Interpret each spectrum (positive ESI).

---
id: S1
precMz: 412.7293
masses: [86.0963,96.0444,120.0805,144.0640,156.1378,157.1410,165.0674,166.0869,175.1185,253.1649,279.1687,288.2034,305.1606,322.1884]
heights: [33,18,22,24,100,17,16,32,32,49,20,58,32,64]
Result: Fragments with one fitting formula: 166.0869 C9H12NO2+, 120.0805 C8H10N+, 96.0444 C5H6NO+, 86.0963 C5H12N+. Often a marker: 120.0805 (phenylalanine immonium), 86.0963 (leucine or isoleucine immonium); isomers are possible. RT 246 s.

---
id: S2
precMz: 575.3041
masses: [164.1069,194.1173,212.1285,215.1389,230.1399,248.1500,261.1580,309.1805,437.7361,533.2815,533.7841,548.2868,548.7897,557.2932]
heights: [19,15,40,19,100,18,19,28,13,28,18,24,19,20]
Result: Losses from the precursor: H2O to 557.2932. Fragments with one fitting formula: 164.1069 C10H14NO+. RT 243 s.

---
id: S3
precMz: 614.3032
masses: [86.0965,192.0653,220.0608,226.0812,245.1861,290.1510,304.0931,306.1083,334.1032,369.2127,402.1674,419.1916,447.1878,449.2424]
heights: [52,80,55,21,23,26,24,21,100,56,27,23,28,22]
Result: Fragments with one fitting formula: 86.0965 C5H12N+. Often a marker: 86.0965 (leucine or isoleucine immonium); isomers are possible. RT 244 s.

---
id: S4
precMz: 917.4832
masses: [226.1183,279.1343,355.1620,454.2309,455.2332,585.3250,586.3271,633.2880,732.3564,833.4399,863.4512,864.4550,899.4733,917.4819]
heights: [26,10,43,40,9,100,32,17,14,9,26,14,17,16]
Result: Losses from the precursor: H2O to 899.4733, 3 H2O to 863.4512. RT 249 s.

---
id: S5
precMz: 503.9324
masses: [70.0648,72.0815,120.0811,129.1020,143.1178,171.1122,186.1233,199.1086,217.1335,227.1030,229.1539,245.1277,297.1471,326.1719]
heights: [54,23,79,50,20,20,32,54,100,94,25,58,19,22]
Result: Fragments with one fitting formula: 143.1178 C7H15N2O+, 129.1020 C6H13N2O+, 120.0811 C8H10N+, 70.0648 C4H8N+. Often a marker: 120.0811 (phenylalanine immonium), 70.0648 (proline immonium); isomers are possible. RT 245 s.

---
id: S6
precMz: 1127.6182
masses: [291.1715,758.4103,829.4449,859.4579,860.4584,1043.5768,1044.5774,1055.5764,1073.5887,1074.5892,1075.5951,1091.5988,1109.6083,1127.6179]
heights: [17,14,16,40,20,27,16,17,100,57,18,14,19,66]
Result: Losses from the precursor: H2O to 1109.6083, 2 H2O to 1091.5988. RT 243 s.

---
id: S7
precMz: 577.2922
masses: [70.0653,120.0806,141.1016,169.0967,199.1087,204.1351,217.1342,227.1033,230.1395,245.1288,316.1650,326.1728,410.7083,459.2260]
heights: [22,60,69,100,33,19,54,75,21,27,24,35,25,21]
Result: Fragments with one fitting formula: 120.0806 C8H10N+, 70.0653 C4H8N+. Often a marker: 120.0806 (phenylalanine immonium), 70.0653 (proline immonium); isomers are possible. Ranked ion formulas (unconfirmed): C28H46N2NaO7S+ (score 0.39, explains 96%). RT 249 s.

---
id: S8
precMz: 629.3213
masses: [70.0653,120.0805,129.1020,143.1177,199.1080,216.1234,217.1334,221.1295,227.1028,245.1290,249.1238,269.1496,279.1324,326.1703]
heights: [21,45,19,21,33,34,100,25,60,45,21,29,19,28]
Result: Fragments with one fitting formula: 143.1177 C7H15N2O+, 129.1020 C6H13N2O+, 120.0805 C8H10N+, 70.0653 C4H8N+. Often a marker: 120.0805 (phenylalanine immonium), 70.0653 (proline immonium); isomers are possible. RT 246 s.

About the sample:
Source given for the study: food metagenome
Acquired on: maXis
Sample: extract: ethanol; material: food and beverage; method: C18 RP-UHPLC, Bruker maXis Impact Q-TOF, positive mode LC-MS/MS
Dataset: Global Foodomics dataset 3500
